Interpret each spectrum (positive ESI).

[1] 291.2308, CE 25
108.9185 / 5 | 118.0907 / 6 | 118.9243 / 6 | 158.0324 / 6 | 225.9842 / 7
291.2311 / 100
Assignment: Tentative composition C19H31O2+. A better scan would help confirm this. It comes off at 840 s.

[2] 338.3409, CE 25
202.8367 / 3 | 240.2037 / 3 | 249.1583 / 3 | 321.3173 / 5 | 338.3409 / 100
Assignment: Tentative composition C22H44NO+. It comes off at 853 s.

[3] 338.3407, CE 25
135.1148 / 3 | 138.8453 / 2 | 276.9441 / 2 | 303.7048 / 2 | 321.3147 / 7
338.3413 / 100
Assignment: Tentative composition C22H44NO+. It comes off at 855 s.

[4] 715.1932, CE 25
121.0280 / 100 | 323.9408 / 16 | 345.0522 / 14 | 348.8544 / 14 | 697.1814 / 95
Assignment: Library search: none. Ranked ion formulas (unconfirmed): C28H35N4O18+ (88% of fragment height). Losses from the precursor: H2O to 697.1814. It comes off at 872 s.

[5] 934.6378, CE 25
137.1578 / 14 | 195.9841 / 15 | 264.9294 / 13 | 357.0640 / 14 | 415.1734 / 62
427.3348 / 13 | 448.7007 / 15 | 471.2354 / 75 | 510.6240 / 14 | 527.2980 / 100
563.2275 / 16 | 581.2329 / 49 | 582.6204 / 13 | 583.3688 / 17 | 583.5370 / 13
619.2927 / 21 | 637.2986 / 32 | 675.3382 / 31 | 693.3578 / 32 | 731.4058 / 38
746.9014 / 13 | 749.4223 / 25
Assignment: Tentatively CC(C)(C)c1cc(CCC(=O)OCC(CO)(COC(=O)CCc2cc(C(C)(C)C)c(O)c(C(C)(C)C)c2)COC(=O)CCc2cc(C(C)(C)C)c(O)c(C(C)(C)C)c2)cc(C(C)(C)C)c1O (C56H84O10, [M+NH4]+). A better scan would help confirm this. Confidence 0.64. It comes off at 885 s.
Candidates for C56H84O10 [M+NH4]+, with the chance of each: CC(C)(C)c1cc(CCC(=O)OCC(CO)(COC(=O)CCc2cc(C(C)(C)C)c(O)c(C(C)(C)C)c2)COC(=O)CCc2cc(C(C)(C)C)c(O)c(C(C)(C)C)c2)cc(C(C)(C)C)c1O, p=64% | other, p=36%
Assigned peaks: 415.1734 C23H27O7+ | 427.3348 C32H43+ | 471.2354 C27H35O7+ | 527.2980 C31H43O7+ | 583.3688 C31H53NO9+• | 637.2986 C36H45O10+ | 693.3578 C40H53O10+ | 749.4223 C44H61O10+ (loss of C12H27N)

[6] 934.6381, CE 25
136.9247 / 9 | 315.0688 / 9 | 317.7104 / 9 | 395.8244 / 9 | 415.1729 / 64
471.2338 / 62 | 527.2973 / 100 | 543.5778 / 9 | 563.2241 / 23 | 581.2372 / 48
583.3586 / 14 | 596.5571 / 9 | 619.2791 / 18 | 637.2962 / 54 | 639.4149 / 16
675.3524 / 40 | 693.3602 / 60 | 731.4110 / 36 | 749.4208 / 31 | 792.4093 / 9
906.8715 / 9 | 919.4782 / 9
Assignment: Tentatively CC(C)(C)c1cc(CCC(=O)OCC(CO)(COC(=O)CCc2cc(C(C)(C)C)c(O)c(C(C)(C)C)c2)COC(=O)CCc2cc(C(C)(C)C)c(O)c(C(C)(C)C)c2)cc(C(C)(C)C)c1O (C56H84O10, [M+NH4]+). A better scan would help confirm this. Confidence 0.64. It comes off at 892 s.
Candidates for C56H84O10 [M+NH4]+, with the chance of each: CC(C)(C)c1cc(CCC(=O)OCC(CO)(COC(=O)CCc2cc(C(C)(C)C)c(O)c(C(C)(C)C)c2)COC(=O)CCc2cc(C(C)(C)C)c(O)c(C(C)(C)C)c2)cc(C(C)(C)C)c1O, p=64% | other, p=36%
Assigned peaks: 315.0688 C13H15O9+ | 415.1729 C23H27O7+ | 527.2973 C31H43O7+ | 583.3586 C35H51O7+ | 596.5571 C37H74NO4+ | 637.2962 C36H45O10+ | 693.3602 C40H53O10+ | 749.4208 C44H61O10+ (loss of C12H27N)

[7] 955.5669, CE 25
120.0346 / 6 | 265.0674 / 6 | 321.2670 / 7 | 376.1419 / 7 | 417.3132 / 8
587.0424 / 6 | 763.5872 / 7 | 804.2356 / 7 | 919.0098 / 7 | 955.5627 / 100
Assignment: Tentative composition C56H84KO10+. This ion alone may not settle the call. It comes off at 893 s.

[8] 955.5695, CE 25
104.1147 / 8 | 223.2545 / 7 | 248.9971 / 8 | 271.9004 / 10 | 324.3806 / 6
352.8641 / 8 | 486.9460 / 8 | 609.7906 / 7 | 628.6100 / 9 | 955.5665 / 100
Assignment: Tentative composition C56H84KO10+. This ion alone may not settle the call. It comes off at 895 s.

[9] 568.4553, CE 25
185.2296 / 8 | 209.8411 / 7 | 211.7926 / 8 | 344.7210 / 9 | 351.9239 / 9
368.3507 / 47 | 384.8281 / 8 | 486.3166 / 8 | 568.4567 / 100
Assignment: Tentative composition C33H62NO6+. A better scan would help confirm this. It comes off at 899 s.

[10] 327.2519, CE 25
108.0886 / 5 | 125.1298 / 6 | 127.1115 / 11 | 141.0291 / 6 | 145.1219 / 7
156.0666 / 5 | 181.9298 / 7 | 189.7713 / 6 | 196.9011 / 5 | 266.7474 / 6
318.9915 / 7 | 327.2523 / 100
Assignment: Tentative composition C19H35O4+. A better scan would help confirm this. It comes off at 909 s.

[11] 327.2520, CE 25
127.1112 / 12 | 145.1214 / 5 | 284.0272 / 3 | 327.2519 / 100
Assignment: Tentative composition C19H35O4+. Confidence 0.84. It comes off at 911 s.
Assigned peaks: 127.1112 C8H15O+ | 145.1214 C8H17O2+ (loss of C11H18O2) | 327.2519 C19H35O4+ precursor

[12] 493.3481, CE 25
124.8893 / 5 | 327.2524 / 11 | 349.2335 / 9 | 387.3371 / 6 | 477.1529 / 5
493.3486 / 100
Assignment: Tentative composition C27H50NaO6+. It comes off at 917 s.

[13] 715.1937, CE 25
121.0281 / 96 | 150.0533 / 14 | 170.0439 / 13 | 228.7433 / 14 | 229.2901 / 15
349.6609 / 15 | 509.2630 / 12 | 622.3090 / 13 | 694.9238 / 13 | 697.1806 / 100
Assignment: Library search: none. Formula: undetermined. Losses from the precursor: H2O to 697.1806. It comes off at 923 s.

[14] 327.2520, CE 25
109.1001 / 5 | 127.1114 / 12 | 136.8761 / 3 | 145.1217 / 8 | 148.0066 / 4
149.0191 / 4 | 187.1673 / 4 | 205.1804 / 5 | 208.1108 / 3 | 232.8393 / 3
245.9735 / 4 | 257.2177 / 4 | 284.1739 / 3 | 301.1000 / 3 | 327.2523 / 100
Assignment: Tentative composition C19H35O4+. It comes off at 926 s.

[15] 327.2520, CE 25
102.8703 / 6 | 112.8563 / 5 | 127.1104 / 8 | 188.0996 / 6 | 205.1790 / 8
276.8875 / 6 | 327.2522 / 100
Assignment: Tentative composition C19H35O4+. A better scan would help confirm this. It comes off at 932 s.

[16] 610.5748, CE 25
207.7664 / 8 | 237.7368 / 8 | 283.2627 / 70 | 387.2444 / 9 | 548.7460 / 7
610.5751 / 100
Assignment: Tentative composition C38H76NO4+. Confidence 0.51. It comes off at 947 s.
Candidates for C38H76NO4 [M]+, with the chance of each: bis(2-hexadecanoyloxyethyl)-dimethylazanium, CCCCCCCCCCCCCCCC(=O)OCC[N+](C)(C)CCOC(=O)CCCCCCCCCCCCCCC, p=37% | other, p=63%
Assigned peaks: 283.2627 C18H35O2+ | 610.5751 C38H76NO4+ precursor

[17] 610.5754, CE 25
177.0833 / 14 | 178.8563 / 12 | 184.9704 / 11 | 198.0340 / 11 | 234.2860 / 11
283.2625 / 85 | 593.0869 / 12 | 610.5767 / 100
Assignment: Tentative composition C38H76NO4+. Confidence 0.73. It comes off at 950 s.
Candidates for C38H76NO4 [M]+, with the chance of each: bis(2-hexadecanoyloxyethyl)-dimethylazanium, CCCCCCCCCCCCCCCC(=O)OCC[N+](C)(C)CCOC(=O)CCCCCCCCCCCCCCC, p=42% | other, p=58%
Assigned peaks: 283.2625 C18H35O2+ | 610.5767 C38H76NO4+ precursor

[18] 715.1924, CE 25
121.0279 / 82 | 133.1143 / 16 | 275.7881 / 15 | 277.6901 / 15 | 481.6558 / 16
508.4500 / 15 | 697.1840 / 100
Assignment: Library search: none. Formula: undetermined. It comes off at 961 s.

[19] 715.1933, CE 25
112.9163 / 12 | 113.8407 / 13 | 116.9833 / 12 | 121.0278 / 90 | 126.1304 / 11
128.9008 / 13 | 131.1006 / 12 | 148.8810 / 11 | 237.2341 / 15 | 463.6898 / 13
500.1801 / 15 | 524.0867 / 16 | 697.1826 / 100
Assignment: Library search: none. Ranked ion formulas (unconfirmed): C45H31O9+ (46% of fragment height). It comes off at 973 s.

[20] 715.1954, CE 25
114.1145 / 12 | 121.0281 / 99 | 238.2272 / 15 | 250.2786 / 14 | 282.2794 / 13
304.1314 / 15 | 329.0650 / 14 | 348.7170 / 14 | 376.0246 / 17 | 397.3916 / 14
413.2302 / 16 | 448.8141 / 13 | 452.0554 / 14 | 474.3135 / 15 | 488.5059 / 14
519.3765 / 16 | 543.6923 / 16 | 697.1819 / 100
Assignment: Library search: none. Ranked ion formulas (unconfirmed): C33H35N2O16+ (53% of fragment height). Losses from the precursor: H2O to 697.1819. It comes off at 976 s.

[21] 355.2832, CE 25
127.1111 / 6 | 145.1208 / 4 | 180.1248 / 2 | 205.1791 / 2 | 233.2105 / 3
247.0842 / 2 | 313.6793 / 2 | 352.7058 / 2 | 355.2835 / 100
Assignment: Tentative composition C21H39O4+. Confidence 0.73. It comes off at 1004 s.
Candidates for C21H38O4 [M+H]+, with the chance of each: CCCCC(CC)C(=O)OC1CCCC1OC(=O)C(CC)CCCC, p=9% | other, p=91%
Assigned peaks: 127.1111 C8H15O+ | 145.1208 C8H17O2+ | 205.1791 C11H25O3+ (loss of C10H14O) | 233.2105 C13H29O3+ (loss of C8H10O) | 355.2835 C21H39O4+ precursor

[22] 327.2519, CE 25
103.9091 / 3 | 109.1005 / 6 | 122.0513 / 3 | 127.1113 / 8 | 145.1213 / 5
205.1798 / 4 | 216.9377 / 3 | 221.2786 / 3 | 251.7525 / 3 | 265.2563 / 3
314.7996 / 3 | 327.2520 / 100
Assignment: Ion formula C19H35O4+; adduct and structure open. A better scan would help confirm this. It comes off at 1005 s.

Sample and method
Species: Hevea guianensis
Mass spectrometer: Thermo LTQ XL
Method: positive mode, reversed phase C18
Material: latex
Run details: chromatography: Reversed phase; CERI L-column3 C18 Metal-Free column (100 x 2mm, 2µm)
Data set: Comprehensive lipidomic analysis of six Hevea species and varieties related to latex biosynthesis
